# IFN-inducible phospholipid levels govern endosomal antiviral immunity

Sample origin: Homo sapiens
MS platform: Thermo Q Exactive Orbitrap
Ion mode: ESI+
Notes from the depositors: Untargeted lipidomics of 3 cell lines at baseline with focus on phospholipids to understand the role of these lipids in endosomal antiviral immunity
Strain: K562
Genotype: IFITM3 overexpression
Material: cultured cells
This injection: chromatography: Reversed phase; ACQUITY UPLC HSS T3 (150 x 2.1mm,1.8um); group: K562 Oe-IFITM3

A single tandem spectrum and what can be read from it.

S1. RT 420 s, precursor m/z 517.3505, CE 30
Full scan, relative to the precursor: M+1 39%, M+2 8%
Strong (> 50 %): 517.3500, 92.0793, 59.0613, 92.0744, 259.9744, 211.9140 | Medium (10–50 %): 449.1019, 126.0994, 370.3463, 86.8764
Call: The ion is C26H54KO7+. This ion alone may not settle the call. Much of the strong signal is not assigned to this ion.
